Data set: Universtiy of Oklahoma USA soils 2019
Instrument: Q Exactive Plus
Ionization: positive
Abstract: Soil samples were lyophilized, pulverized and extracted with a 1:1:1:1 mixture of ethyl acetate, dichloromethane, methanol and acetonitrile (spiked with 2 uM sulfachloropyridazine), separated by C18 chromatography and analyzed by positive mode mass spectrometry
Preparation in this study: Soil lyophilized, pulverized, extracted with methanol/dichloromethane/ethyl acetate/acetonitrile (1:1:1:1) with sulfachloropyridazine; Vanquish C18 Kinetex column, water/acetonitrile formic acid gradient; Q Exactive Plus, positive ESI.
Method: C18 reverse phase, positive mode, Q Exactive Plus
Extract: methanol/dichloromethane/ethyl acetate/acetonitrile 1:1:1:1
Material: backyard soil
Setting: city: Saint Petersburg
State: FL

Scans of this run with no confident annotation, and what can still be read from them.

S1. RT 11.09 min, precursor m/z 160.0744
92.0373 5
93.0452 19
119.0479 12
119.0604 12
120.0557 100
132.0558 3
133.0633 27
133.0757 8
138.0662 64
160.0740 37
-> Losses from the precursor: HCN to 133.0633. By mass alone: 120.0557 C6H6N3+, 119.0604 C7H7N2+, 93.0452 C5H5N2+.

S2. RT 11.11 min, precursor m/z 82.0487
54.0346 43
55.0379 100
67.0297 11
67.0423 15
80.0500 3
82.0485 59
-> Losses from the precursor: HCN to 55.0379.

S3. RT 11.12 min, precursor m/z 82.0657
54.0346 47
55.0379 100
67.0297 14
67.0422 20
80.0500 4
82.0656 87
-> C5H8N+; most likely C5H7N as [M+H]+. No structure assigned.

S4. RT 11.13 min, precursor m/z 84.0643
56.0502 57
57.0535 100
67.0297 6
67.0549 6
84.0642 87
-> Losses from the precursor: HCN to 57.0535.

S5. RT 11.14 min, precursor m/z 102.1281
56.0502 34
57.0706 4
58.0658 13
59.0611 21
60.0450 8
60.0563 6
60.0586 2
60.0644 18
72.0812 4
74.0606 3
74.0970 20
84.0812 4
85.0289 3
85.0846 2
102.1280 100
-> Composition C6H16N+; not identified further.

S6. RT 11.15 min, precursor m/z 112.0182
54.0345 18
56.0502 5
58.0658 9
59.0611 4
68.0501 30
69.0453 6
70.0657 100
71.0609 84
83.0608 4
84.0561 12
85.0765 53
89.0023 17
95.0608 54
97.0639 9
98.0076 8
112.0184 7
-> Unknown.

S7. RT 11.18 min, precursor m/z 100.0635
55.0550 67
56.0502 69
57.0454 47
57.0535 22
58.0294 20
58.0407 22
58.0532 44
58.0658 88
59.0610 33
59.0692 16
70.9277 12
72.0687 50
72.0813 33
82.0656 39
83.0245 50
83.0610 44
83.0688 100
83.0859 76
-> Losses from the precursor: CO to 72.0687, C2H2O to 58.0532. By mass alone: 83.0610 C4H7N2+, 59.0610 C2H7N2+, 58.0658 C3H8N+, 58.0294 C2H4NO+, 57.0454 C2H5N2+, 56.0502 C3H6N+, 55.0550 C4H7+.

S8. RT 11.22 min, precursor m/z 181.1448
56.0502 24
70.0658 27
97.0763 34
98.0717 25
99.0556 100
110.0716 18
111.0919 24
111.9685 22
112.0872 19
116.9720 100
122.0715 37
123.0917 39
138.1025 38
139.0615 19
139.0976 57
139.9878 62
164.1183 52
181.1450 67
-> Ion formula probably C9H17N4+.
Fragment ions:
  181.1450 C9H17N4+ (precursor)
  164.1183 C9H14N3+ loss of NH3
  139.0976 C6H11N4+ loss of C3H6
  138.1025 C7H12N3+ loss of C2H5N
  123.0917 C7H11N2+ loss of C2H6N2
  122.0715 C6H8N3+ loss of C3H9N
  112.0872 C5H10N3+ loss of C4H7N
  111.0919 C6H11N2+ loss of C3H6N2
  110.0716 C5H8N3+ loss of C4H9N
  98.0717 C4H8N3+ loss of C5H9N
  97.0763 C5H9N2+ loss of C4H8N2
  70.0658 C4H8N+
  56.0502 C3H6N+

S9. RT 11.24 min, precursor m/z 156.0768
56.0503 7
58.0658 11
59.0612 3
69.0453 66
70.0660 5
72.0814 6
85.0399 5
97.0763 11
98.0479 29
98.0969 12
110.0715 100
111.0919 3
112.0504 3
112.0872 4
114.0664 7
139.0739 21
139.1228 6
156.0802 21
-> C6H10N3O2+; most likely C6H9N3O2 as [M+H]+. No structure assigned.
Fragment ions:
  139.0739 C6H9N3O+•
  114.0664 C4H8N3O+ loss of C2H2O
  110.0715 C5H8N3+ loss of CH2O2
  97.0763 C5H9N2+ loss of CHNO2
  85.0399 C3H5N2O+ loss of C3H5NO
  72.0814 C4H10N+ loss of C2N2O2
  70.0660 C4H8N+ loss of C2H2N2O2
  69.0453 C3H5N2+ loss of C3H5NO2
  58.0658 C3H8N+ loss of C3H2N2O2
  56.0503 C3H6N+
Possible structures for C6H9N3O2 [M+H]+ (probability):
  histidine, NC(Cc1c[nH]cn1)C(=O)O 13%
  3-(1-Pyrazolyl)-alanine, NC(Cn1cccn1)C(=O)O 7%
  2-(pyrazol-1-ylamino)propanoic acid, CC(Nn1cccn1)C(=O)O 7%
  not listed 73%

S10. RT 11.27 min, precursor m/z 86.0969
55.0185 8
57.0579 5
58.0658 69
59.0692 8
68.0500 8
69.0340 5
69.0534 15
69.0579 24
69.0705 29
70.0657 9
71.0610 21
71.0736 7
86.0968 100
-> C5H12N+; most likely C5H11N as [M+H]+. No structure assigned.
Fragment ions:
  86.0968 C5H12N+ (precursor)
  70.0657 C4H8N+ loss of CH4
  69.0705 C5H9+ loss of NH3
  58.0658 C3H8N+ loss of C2H4
Possible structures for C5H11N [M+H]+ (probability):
  pentan-3-imine, CCC(=N)CC 6%
  pentan-2-imine, CCCC(C)=N 4%
  not listed 90%

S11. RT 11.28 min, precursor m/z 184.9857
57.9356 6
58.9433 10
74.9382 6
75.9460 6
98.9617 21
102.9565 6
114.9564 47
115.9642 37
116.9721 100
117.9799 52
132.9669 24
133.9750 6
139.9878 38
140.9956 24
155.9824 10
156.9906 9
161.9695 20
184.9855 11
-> Likely inorganic or metal-containing ion.

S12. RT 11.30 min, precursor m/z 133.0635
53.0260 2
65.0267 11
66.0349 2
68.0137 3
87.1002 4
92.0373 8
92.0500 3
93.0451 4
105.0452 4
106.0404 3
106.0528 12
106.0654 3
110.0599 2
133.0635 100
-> Losses from the precursor: HCN to 106.0528. By mass alone: 106.0404 C5H4N3+, 105.0452 C6H5N2+, 93.0451 C5H5N2+, 92.0500 C6H6N+.

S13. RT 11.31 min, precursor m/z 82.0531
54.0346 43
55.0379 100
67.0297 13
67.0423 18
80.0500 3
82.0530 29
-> By mass alone: 67.0297 C3H3N2+, 54.0346 C3H4N+.

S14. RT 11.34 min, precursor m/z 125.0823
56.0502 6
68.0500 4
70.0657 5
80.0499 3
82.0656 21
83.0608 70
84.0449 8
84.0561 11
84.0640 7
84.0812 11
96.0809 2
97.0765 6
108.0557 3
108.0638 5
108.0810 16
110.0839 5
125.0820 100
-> By mass alone: 108.0810 C7H10N+, 97.0765 C5H9N2+, 84.0812 C5H10N+, 84.0561 C3H6N3+, 84.0449 C4H6NO+, 83.0608 C4H7N2+, 82.0656 C5H8N+, 70.0657 C4H8N+, 68.0500 C4H6N+, 56.0502 C3H6N+. Candidate ion formulas, none certain: C5H9N4+, score 0.50.

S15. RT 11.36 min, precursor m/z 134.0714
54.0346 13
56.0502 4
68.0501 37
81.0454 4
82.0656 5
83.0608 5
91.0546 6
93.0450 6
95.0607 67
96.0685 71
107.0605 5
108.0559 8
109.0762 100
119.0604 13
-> Composition C7H8N3+; not identified further.
